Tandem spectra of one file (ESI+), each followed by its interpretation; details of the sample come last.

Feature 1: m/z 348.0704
{"peakList": {"70.066": [0.24, "C4H8N+"], "72.081": [0.06, "C4H10N+"], "84.045": [0.07, "C4H6NO+"], "84.081": [0.17, "C5H10N+"], "86.097": [0.10, "C5H12N+"], "97.029": [0.07, "C5H5O2+"], "110.072": [0.05, "C5H8N3+"], "129.102": [0.14, "C6H13N2O+"], "136.062": [1.00, "C5H6N5+ protonated adenine"]}}
Annotation?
[M+H]+ of C10H14N5O7P, probably adenosine 5'-monophosphate, Nc1ncnc2c1ncn2C1OC(COP(=O)(O)O)C(O)C1O.
Possible structures for C10H14N5O7P [M+H]+ (probability): adenosine 5'-monophosphate, Nc1ncnc2c1ncn2C1OC(COP(=O)(O)O)C(O)C1O: 76%; 2'-Adenylic acid, Nc1ncnc2c1ncn2C1OC(CO)C(O)C1OP(=O)(O)O: 3%; other: 21%

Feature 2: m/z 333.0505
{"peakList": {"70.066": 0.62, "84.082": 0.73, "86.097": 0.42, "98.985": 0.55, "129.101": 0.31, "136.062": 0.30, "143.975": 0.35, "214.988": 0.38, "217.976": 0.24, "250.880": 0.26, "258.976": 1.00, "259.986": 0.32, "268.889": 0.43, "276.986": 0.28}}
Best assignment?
By mass alone: 136.062 C5H6N5+, 86.097 C5H12N+, 84.082 C5H10N+, 70.066 C4H8N+.

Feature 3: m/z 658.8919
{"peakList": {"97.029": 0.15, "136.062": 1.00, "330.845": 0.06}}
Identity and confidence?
By mass alone: 136.062 C5H6N5+, 97.029 C5H5O2+.

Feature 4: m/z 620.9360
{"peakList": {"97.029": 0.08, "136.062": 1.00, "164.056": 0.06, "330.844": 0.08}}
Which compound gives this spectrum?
By mass alone: 136.062 C5H6N5+, 97.029 C5H5O2+.

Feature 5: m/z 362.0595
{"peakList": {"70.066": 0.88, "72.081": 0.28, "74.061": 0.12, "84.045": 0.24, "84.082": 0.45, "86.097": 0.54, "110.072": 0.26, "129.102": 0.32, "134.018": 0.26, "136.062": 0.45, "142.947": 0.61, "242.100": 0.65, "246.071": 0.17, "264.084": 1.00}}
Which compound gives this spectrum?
Neutral losses: H3PO4 to 264.084. By mass alone: 136.062 C5H6N5+, 110.072 C5H8N3+, 86.097 C5H12N+, 84.045 C4H6NO+, 74.061 C3H8NO+, 72.081 C4H10N+, 70.066 C4H8N+.

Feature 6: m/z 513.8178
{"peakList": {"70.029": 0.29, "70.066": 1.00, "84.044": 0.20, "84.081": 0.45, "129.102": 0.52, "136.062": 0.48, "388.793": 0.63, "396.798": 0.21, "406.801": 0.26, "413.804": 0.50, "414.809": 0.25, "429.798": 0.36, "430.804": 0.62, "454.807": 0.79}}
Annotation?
Reads as inorganic or metal-containing ion. This scan alone may not settle the call.

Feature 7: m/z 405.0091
{"peakList": {"70.029": [0.08, "C3H4NO+"], "70.066": [0.42, "C4H8N+"], "72.081": [0.25, "C4H10N+"], "84.045": [0.26, "C4H6NO+"], "84.081": [0.28, "C5H10N+"], "86.097": [0.15, "C5H12N+"], "97.029": [1.00, "C5H5O2+"], "97.065": [0.10, "C6H9O+"], "102.055": [0.12, "C4H8NO2+"], "112.051": 0.34, "129.102": [0.25, "C6H13N2O+"], "130.050": [0.09, "C5H8NO3+"], "136.062": 0.12, "226.156": 0.07}}
Which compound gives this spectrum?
[M+H]+ of C9H14N2O12P2, probably Uridine 5'-diphosphate, O=c1ccn(C2OC(COP(=O)(O)OP(=O)(O)O)C(O)C2O)c(=O)[nH]1. Class: Pyrimidine nucleotides.
Possible structures for C9H14N2O12P2 [M+H]+ (probability): Uridine 5'-diphosphate, O=c1ccn(C2OC(COP(=O)(O)OP(=O)(O)O)C(O)C2O)c(=O)[nH]1: 71%; other: 29%

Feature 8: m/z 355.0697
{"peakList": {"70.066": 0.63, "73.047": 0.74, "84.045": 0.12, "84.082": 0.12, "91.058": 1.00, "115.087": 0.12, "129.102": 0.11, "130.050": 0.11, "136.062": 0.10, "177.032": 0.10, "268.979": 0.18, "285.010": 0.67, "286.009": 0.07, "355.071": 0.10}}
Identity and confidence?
Reads as metal adduct ion.

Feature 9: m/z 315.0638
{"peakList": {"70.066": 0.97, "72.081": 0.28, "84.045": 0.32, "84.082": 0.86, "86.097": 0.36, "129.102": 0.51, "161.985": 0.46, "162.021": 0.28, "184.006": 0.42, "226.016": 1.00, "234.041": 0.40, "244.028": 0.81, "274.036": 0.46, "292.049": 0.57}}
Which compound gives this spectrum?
By mass alone: 86.097 C5H12N+, 84.082 C5H10N+, 84.045 C4H6NO+, 72.081 C4H10N+, 70.066 C4H8N+.

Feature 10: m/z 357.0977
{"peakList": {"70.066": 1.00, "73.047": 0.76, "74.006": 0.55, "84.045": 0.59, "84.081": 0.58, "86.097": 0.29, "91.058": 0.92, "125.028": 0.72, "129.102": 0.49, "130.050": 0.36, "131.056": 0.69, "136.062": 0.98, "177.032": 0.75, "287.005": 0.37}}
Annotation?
By mass alone: 136.062 C5H6N5+, 130.050 C5H8NO3+, 86.097 C5H12N+, 84.081 C5H10N+, 84.045 C4H6NO+, 70.066 C4H8N+.

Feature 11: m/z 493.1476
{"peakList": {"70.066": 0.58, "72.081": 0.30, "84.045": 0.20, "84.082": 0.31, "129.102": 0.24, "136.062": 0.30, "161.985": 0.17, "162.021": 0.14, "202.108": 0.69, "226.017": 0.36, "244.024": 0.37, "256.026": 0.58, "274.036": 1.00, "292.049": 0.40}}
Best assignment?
By mass alone: 136.062 C5H6N5+, 84.082 C5H10N+, 84.045 C4H6NO+, 72.081 C4H10N+, 70.066 C4H8N+.

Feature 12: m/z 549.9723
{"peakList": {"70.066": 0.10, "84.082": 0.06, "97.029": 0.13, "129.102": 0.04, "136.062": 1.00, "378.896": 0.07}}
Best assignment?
By mass alone: 136.062 C5H6N5+, 97.029 C5H5O2+, 84.082 C5H10N+, 70.066 C4H8N+.

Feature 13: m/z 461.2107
{"peakList": {"70.066": [0.14, "C4H8N+"], "84.081": [0.12, "C5H10N+"], "86.097": [0.16, "C5H12N+"], "110.071": 0.05, "112.037": [0.06, "C3H7NNaO2+"], "129.102": [0.20, "C6H13N2O+"], "180.088": [0.17, "C6H14NO5+"], "181.092": 0.05, "194.104": [0.13, "C7H16NO5+"], "224.089": 0.05, "242.100": [1.00, "C9H17NNaO5+"], "243.102": 0.04, "313.138": [0.21, "C12H22N2NaO6+ loss of C6H12O4"], "314.146": [0.20, "C11H24NO9+ loss of C7H10NNaO"]}}
Best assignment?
Tentative composition C18H34N2NaO10+.

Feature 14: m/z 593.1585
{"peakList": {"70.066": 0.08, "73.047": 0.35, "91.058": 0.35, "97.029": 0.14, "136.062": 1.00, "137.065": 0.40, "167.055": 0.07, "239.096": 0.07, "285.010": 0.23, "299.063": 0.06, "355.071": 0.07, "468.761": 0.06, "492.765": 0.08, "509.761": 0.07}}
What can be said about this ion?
By mass alone: 136.062 C5H6N5+, 97.029 C5H5O2+, 70.066 C4H8N+.

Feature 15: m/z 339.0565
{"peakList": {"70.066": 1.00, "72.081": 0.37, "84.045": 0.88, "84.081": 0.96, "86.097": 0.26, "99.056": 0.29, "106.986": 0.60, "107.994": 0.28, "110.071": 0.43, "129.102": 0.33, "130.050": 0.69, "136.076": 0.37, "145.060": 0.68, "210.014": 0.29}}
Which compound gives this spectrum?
By mass alone: 130.050 C5H8NO3+, 99.056 C4H7N2O+, 86.097 C5H12N+, 84.081 C5H10N+, 84.045 C4H6NO+, 72.081 C4H10N+, 70.066 C4H8N+.

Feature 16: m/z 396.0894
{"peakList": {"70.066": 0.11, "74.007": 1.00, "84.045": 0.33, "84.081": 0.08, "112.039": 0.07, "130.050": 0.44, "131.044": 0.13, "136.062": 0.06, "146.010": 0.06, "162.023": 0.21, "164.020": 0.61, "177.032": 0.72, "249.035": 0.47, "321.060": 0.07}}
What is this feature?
By mass alone: 136.062 C5H6N5+, 130.050 C5H8NO3+, 112.039 C5H6NO2+, 84.081 C5H10N+, 84.045 C4H6NO+, 70.066 C4H8N+.

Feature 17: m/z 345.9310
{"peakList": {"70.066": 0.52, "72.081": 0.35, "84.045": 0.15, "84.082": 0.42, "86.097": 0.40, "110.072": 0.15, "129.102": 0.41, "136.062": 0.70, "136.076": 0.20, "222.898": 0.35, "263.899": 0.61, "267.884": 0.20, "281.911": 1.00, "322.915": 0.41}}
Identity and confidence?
Neutral losses: C6H6 to 267.884. By mass alone: 136.076 C8H10NO+, 136.062 C5H6N5+, 110.072 C5H8N3+, 86.097 C5H12N+, 84.045 C4H6NO+, 72.081 C4H10N+, 70.066 C4H8N+.

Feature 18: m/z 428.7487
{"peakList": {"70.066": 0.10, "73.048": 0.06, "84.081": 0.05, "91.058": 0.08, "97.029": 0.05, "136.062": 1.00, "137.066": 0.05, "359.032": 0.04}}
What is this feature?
By mass alone: 136.062 C5H6N5+, 84.081 C5H10N+, 70.066 C4H8N+.

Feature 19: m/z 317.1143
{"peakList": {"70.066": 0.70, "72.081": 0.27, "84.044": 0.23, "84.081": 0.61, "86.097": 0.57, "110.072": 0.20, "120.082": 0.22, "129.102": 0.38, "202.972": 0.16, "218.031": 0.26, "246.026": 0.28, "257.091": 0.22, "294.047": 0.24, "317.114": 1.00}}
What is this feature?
By mass alone: 120.082 C8H10N+, 86.097 C5H12N+, 84.081 C5H10N+, 84.044 C4H6NO+, 72.081 C4H10N+, 70.066 C4H8N+.

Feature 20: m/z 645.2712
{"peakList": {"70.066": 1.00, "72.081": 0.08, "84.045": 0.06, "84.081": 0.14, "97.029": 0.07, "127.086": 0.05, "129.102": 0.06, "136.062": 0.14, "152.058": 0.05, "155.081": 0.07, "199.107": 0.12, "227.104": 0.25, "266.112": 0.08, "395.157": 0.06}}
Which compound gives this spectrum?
By mass alone: 136.062 C5H6N5+, 97.029 C5H5O2+, 84.081 C5H10N+, 84.045 C4H6NO+, 72.081 C4H10N+, 70.066 C4H8N+.

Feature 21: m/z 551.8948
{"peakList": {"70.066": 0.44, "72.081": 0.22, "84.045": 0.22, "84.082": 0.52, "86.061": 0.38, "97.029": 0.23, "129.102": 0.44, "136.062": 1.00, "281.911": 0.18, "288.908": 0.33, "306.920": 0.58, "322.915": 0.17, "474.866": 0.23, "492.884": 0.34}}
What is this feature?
Reads as inorganic or metal-containing ion.

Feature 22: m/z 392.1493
{"peakList": {"70.066": [1.00, "C4H8N+"], "76.022": [0.37, "C2H6NS+"], "84.045": [0.24, "C4H6NO+"], "84.081": [0.72, "C5H10N+"], "85.065": [0.20, "C5H9O+"], "89.072": [0.34, "C3H9N2O+"], "110.072": [0.89, "C5H8N3+"], "116.071": [0.21, "C5H10NO2+"], "117.037": [0.45, "C5H9OS+"], "120.082": [0.27, "C8H10N+"], "129.102": [0.61, "C6H13N2O+"], "162.021": 0.21, "179.047": 0.20, "245.096": [0.28, "C10H17N2O3S+ loss of C5H9NO4"]}}
Best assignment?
Likely formula C15H25N3O7S ([M+H]+, ion C15H26N3O7S+).

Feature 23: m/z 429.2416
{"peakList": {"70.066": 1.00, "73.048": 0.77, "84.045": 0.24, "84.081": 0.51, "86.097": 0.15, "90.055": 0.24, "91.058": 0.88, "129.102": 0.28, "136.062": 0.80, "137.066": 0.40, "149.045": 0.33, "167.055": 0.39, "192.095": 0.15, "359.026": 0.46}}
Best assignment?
By mass alone: 149.045 C5H9O5+, 136.062 C5H6N5+, 90.055 C3H8NO2+, 86.097 C5H12N+, 84.081 C5H10N+, 84.045 C4H6NO+, 70.066 C4H8N+.

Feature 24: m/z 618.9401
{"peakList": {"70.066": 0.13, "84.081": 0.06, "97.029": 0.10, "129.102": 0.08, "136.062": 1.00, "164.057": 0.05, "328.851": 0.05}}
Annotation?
By mass alone: 136.062 C5H6N5+, 97.029 C5H5O2+, 84.081 C5H10N+, 70.066 C4H8N+.

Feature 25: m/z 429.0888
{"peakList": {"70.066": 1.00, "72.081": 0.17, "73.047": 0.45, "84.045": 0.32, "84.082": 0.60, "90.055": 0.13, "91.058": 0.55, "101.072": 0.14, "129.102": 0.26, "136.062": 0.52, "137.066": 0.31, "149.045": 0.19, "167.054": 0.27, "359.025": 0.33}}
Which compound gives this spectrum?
By mass alone: 149.045 C5H9O5+, 136.062 C5H6N5+, 101.072 C4H9N2O+, 90.055 C3H8NO2+, 84.082 C5H10N+, 84.045 C4H6NO+, 72.081 C4H10N+, 70.066 C4H8N+.

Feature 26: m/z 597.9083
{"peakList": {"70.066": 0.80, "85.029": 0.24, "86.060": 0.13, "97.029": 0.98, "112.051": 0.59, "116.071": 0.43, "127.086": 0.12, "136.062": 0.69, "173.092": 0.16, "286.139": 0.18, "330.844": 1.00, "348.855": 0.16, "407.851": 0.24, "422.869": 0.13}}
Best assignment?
By mass alone: 136.062 C5H6N5+, 116.071 C5H10NO2+, 112.051 C4H6N3O+, 97.029 C5H5O2+, 86.060 C4H8NO+, 85.029 C4H5O2+, 70.066 C4H8N+.

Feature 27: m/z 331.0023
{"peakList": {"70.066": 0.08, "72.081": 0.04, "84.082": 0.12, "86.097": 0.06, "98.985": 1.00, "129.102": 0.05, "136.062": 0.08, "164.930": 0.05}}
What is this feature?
By mass alone: 86.097 C5H12N+, 84.082 C5H10N+, 70.066 C4H8N+.

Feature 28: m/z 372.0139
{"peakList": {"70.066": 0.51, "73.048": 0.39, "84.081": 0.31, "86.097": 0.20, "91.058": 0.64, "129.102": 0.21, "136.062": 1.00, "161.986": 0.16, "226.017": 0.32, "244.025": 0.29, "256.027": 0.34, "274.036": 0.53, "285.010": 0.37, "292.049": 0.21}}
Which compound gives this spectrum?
Neutral losses: HPO3 to 292.049. By mass alone: 136.062 C5H6N5+, 86.097 C5H12N+, 84.081 C5H10N+, 70.066 C4H8N+.

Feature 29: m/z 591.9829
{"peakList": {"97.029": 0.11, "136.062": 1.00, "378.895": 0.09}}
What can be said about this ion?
By mass alone: 136.062 C5H6N5+, 97.029 C5H5O2+.

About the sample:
Organism listed for the study: Rattus norvegicus
Instrument: Thermo Q Exactive HF-X Orbitrap
Run details: method: positive ion mode, reversed phase HSS T3; material: Rat H9C2 cell line; chromatography: Reversed phase; ACQUITY UPLC HSS T3 (100 x 2.1mm,1.8um)
Data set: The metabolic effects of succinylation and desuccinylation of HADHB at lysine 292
